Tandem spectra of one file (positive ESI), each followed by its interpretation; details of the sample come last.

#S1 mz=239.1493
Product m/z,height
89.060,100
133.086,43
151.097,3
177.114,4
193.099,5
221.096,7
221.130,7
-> Tentative formulas, best first: C10H23O6+ 0.58. Top candidate: [M+H]+ of C10H22O6. Under C10H23O6+: assigned ions: 133.086 C6H13O3+, 89.060 C4H9O2+. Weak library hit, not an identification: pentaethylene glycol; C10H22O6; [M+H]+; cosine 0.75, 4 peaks. It comes off at 2.0 min.

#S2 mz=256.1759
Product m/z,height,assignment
87.044,4,
89.060,100,C4H9O2+
133.086,71,C6H13O3+
151.097,6,C6H15O4+
177.112,11,C8H17O4+ loss of C2H9NO2
195.124,4,C8H19O5+ loss of C2H7NO
196.133,9,
238.070,5,
238.109,4,
238.143,5,
239.149,85,C10H23O6+ loss of NH3
-> Likely pentaethylene glycol, OCCOCCOCCOCCOCCO (C10H22O6, [M+NH4]+). Likely class: Organooxygen compounds. (p = 0.90). It comes off at 2.0 min.
Ranked candidates for C10H22O6 [M+NH4]+: 0.90 pentaethylene glycol, OCCOCCOCCOCCOCCO; 0.10 none of these

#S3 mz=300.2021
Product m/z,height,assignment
87.044,35,C4H7O2+
89.060,100,C4H9O2+
101.060,5,C5H9O2+
103.039,4,
107.070,4,
126.067,4,
131.070,10,C6H11O3+
133.086,58,C6H13O3+
177.113,19,
179.118,10,
182.081,4,
194.081,4,
208.098,4,
219.066,4,
219.123,14,C10H19O5+ loss of C2H11NO2
226.144,6,
236.092,6,
237.076,5,
237.134,8,C10H21O6+ loss of C2H9NO
240.088,5,
240.124,4,
240.160,14,
254.103,5,
264.088,7,
264.124,4,
282.098,11,
282.130,16,
283.176,44,C12H27O7+ loss of NH3
-> Likely Hexaethylene glycol, OCCOCCOCCOCCOCCOCCO (C12H26O7, [M+NH4]+). Likely class: Organooxygen compounds. (p = 0.72). It comes off at 2.0 min.
Ranked candidates for C12H26O7 [M+NH4]+: 0.72 Hexaethylene glycol, OCCOCCOCCOCCOCCOCCO; 0.28 none of these

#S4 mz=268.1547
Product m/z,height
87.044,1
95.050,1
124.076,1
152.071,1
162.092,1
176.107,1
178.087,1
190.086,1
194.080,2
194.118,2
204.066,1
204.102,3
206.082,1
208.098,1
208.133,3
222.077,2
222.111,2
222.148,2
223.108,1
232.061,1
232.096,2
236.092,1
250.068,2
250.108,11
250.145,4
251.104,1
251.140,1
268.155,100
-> Composition C14H22NO4+; not identified further. It comes off at 2.0 min.

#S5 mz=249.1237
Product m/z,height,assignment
93.070,1,C7H9+
144.081,1,C10H10N+
158.097,3,C11H12N+ loss of C2H5NO3
163.088,1,C9H11N2O+ loss of C4H6O2
172.100,2,C11H12N2+•
176.108,1,C11H14NO+ loss of C2H3NO2
177.043,1,
185.096,1,
187.123,12,C12H15N2+ loss of CH2O3
189.066,1,C10H9N2O2+ loss of C3H8O
202.087,3,C12H12NO2+ loss of CH5NO
203.085,2,
203.118,2,C12H15N2O+ loss of CH2O2
204.102,1,C12H14NO2+ loss of CH3NO
205.061,1,C10H9N2O3+ loss of C3H8
205.098,1,C11H13N2O2+ loss of C2H4O
205.133,2,C12H17N2O+ loss of CO2
213.104,2,
221.070,2,
221.093,2,C11H13N2O3+ loss of C2H4
221.129,1,C12H17N2O2+ loss of CO
231.042,3,
231.079,5,
231.114,10,
231.150,3,
232.097,2,C13H14NO3+ loss of NH3
232.134,2,
249.124,100,precursor
-> Ion C13H17N2O3+, likely [M+H]+ of C13H16N2O3; structure open. (p = 0.86). It comes off at 2.0 min.

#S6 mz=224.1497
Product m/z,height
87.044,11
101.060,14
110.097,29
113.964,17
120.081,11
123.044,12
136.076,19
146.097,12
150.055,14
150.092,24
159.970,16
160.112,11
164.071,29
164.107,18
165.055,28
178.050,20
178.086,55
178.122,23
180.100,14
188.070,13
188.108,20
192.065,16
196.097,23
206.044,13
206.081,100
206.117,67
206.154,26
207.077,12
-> Formula: undetermined. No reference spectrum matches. It comes off at 2.0 min.

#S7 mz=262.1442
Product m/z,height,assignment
88.076,2,C4H10NO+
98.060,1,C5H8NO+
99.044,1,C5H7O2+
100.076,1,C5H10NO+
102.092,1,C5H12NO+
110.060,1,C6H8NO+
111.044,1,C6H7O2+
116.071,1,C5H10NO2+
126.055,1,C6H8NO2+
142.050,2,C6H8NO3+
152.071,1,C8H10NO2+
153.055,1,C8H9O3+
167.071,1,C9H11O3+ loss of C6H9N
170.081,1,C8H12NO3+ loss of C7H8
181.086,1,C10H13O3+ loss of C5H7N
198.129,1,C14H16N+ loss of CH2O2 + H2O
202.087,1,C12H12NO2+ loss of C3H8O
202.124,1,C13H16NO+ loss of C2H4O2
215.985,1,
216.103,1,C13H14NO2+ loss of C2H6O
216.139,1,C14H18NO+ loss of CH2O2
218.118,1,C13H16NO2+ loss of C2H4O
221.117,1,C13H17O3+ loss of C2H3N
226.160,1,
227.092,2,
244.094,1,
244.135,3,
262.145,100,precursor
-> Composition C15H20NO3+; not identified further. (p = 1.00). It comes off at 2.0 min.

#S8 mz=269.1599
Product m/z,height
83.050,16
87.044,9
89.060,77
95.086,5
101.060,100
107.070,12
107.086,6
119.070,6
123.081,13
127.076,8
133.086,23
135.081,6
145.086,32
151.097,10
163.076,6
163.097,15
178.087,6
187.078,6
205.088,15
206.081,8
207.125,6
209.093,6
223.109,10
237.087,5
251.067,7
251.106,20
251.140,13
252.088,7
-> Low-mass fragments fit 151.097 C6H15O4+, 133.086 C6H13O3+, 119.070 C5H11O3+, 107.070 C4H11O3+, 89.060 C4H9O2+. Possible markers: 133.086 (polyethylene glycol unit), 89.060 (polyethylene glycol unit). Tentative formulas, best first: C11H25O7+ 0.38. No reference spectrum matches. It comes off at 2.1 min.

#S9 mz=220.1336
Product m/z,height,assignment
84.081,1,C5H10N+
87.044,1,C4H7O2+
91.055,1,C7H7+
111.044,1,C6H7O2+
128.071,1,C6H10NO2+ loss of C7H8
132.081,1,C9H10N+ loss of C4H8O2
136.062,5,
139.076,1,C8H11O2+ loss of C5H7N
146.061,1,C9H8NO+ loss of C4H10O
146.097,1,C10H12N+ loss of C3H6O2
147.064,1,
147.104,1,C10H13N+•
160.076,1,C10H10NO+ loss of C3H8O
160.112,1,C11H14N+ loss of C2H4O2
170.082,1,
174.091,2,C11H12NO+ loss of C2H6O
174.128,2,C12H16N+ loss of CH2O2
178.087,1,C10H12NO2+ loss of C3H6
185.081,1,
188.108,1,C12H14NO+ loss of CH4O
192.101,1,
202.085,3,
202.123,2,C13H16NO+ loss of H2O
220.134,100,precursor
-> Ion C13H18NO2+, likely [M+H]+ of C13H17NO2; structure open. (p = 0.85). It comes off at 2.1 min.

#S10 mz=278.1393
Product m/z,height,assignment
77.006,2,
94.032,2,
101.060,1,C5H9O2+
111.044,1,C6H7O2+
139.076,1,C8H11O2+
155.071,1,C8H11O3+
163.087,1,
190.086,1,C11H12NO2+ loss of C4H8O2
197.081,1,C10H13O4+ loss of C5H7N
200.107,1,C13H14NO+ loss of C2H6O3
204.103,1,C12H14NO2+ loss of C3H6O2
214.087,1,C13H12NO2+ loss of C2H8O2
216.140,1,C14H18NO+ loss of CH2O3
218.118,2,C13H16NO2+ loss of C2H4O2
225.076,1,
232.097,3,C13H14NO3+ loss of C2H6O
232.135,2,
233.130,1,
234.148,2,C14H20NO2+ loss of CO2
236.173,1,
243.086,1,
246.113,1,C14H16NO3+ loss of CH4O
250.108,1,C13H16NO4+ loss of C2H4
260.093,5,
260.128,5,C15H18NO3+ loss of H2O
260.166,1,
261.125,1,
278.140,100,precursor
-> Ion formula probably C15H20NO4+. (p = 0.86). It comes off at 2.1 min.

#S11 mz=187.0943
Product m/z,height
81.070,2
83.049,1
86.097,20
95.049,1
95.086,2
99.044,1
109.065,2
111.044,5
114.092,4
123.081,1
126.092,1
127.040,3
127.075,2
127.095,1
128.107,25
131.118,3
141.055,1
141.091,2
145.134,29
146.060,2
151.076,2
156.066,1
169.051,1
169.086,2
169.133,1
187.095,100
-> Low-mass fragments fit 114.092 C6H12NO+, 111.044 C6H7O2+. Formula: undetermined. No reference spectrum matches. It comes off at 2.1 min.

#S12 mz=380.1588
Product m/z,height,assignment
89.060,61,C4H9O2+
133.086,42,C6H13O3+
177.113,15,C8H17O4+
283.176,100,C12H27O7+ loss of H3NO3S
300.202,3,
362.131,4,
-> Tentatively O=S(=O)(O)OCCOCCOCCOCCOCCOCCO (C12H26O10S, [M+NH4]+). Likely class: Organic sulfuric acids and derivatives. (p = 0.63). It comes off at 2.2 min.
Ranked candidates for C12H26O10S [M+NH4]+: 0.63 O=S(=O)(O)OCCOCCOCCOCCOCCOCCO; 0.37 none of these

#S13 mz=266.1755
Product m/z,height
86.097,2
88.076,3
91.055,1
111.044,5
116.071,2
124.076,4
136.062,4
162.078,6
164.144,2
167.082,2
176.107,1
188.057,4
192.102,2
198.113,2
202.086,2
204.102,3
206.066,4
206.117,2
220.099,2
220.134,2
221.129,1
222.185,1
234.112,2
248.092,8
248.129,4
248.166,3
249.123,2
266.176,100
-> Ion formula probably C15H24NO3+. It comes off at 2.2 min.

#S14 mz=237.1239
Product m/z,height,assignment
87.044,19,C4H7O2+
105.034,6,C7H5O+
119.086,2,C9H11+
120.081,2,C8H10N+
135.081,3,C9H11O+
137.060,4,C8H9O2+
145.101,3,C11H13+ loss of CH4N2O3
148.076,3,C9H10NO+ loss of C3H7NO2
148.112,7,C10H14N+ loss of C2H3NO3
163.076,3,C10H11O2+ loss of C2H6N2O
174.092,6,C11H12NO+ loss of CH5NO2
175.123,8,C11H15N2+ loss of CH2O3
177.091,2,C11H13O2+ loss of CH4N2O
177.104,3,
178.087,2,C10H12NO2+ loss of C2H5NO
191.106,3,
191.121,5,
192.102,3,C11H14NO2+ loss of CH3NO
193.097,6,C10H13N2O2+ loss of C2H4O
193.134,2,C11H17N2O+ loss of CO2
201.105,4,
205.098,3,C11H13N2O2+ loss of CH4O
219.081,10,
219.114,21,
219.149,4,
220.097,5,C12H14NO3+ loss of NH3
220.132,3,
237.124,100,precursor
-> Composition C12H17N2O3+; not identified further. (p = 0.99). It comes off at 2.3 min.

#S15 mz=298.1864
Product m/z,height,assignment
87.044,32,C4H7O2+
89.060,38,C4H9O2+
103.039,74,C4H7O3+
121.086,22,C5H13O3+
126.055,12,
131.071,24,C6H11O3+
133.086,46,C6H13O3+
147.066,13,C6H11O4+
168.102,7,C9H14NO2+
186.113,16,C9H16NO3+
192.102,6,
206.080,7,
207.123,51,C9H19O5+ loss of C3H9NO2
220.096,8,
224.127,8,
234.076,10,
234.112,7,
235.118,35,C10H19O6+ loss of C2H9NO
238.107,7,
252.085,10,
252.123,14,
253.129,100,C10H21O7+ loss of C2H7N
262.107,9,
280.083,21,
280.121,17,
280.158,9,
280.192,11,
281.115,10,
-> Ion C12H28NO7+, likely [M+NH4]+ of C12H24O7; structure open. A better scan would help confirm this. (p = 0.74). It comes off at 2.3 min.
Ranked candidates for C12H24O7 [M+NH4]+: 0.21 CCOC(=O)COCCOCCOCCOCCO; 0.79 none of these

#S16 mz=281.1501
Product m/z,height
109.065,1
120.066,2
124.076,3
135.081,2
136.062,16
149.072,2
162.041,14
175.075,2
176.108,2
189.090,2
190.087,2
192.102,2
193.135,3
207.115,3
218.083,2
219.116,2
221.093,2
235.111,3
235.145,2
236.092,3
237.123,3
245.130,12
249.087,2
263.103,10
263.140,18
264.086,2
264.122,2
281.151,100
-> Ion formula probably C14H21N2O4+. It comes off at 2.3 min.

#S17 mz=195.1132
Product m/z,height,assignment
89.060,21,
93.070,1,C7H9+
95.049,1,C6H7O+
98.060,11,C5H8NO+ loss of C5H7NO
106.999,2,
107.071,1,
107.086,2,C8H11+ loss of C2H4N2O2
121.065,2,C8H9O+ loss of C2H6N2O
121.076,2,C7H9N2+ loss of C3H6O2
121.101,1,C9H13+ loss of CH2N2O2
123.092,1,C7H11N2+ loss of C3H4O2
125.060,1,C7H9O2+ loss of C3H6N2
133.086,6,
135.044,1,C8H7O2+ loss of C2H8N2
135.080,2,C9H11O+ loss of CH4N2O
138.115,2,
147.059,1,
149.060,2,C9H9O2+ loss of CH6N2
149.096,2,
150.092,1,C9H12NO+ loss of CH3NO
153.055,3,
167.071,1,
177.040,1,
177.054,1,
177.067,2,
177.100,3,
178.122,1,
195.113,100,precursor
-> Ion formula probably C10H15N2O2+. (p = 0.84). It comes off at 2.3 min.

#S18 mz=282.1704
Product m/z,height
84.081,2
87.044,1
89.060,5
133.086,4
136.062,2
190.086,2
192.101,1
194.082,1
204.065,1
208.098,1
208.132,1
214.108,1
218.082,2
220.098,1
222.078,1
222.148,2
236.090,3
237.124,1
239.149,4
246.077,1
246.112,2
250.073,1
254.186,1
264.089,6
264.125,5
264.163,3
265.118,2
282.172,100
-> Ion C15H24NO4+, likely [M+H]+ of C15H23NO4; structure open. It comes off at 2.4 min.

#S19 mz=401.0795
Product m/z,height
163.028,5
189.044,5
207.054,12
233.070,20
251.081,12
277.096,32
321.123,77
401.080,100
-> Mass differences fit SO3 to 321.123. Formula: undetermined. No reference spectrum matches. It comes off at 2.4 min.

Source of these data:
Source given for the study: environmental samples
Instrument: Q Exactive
Material: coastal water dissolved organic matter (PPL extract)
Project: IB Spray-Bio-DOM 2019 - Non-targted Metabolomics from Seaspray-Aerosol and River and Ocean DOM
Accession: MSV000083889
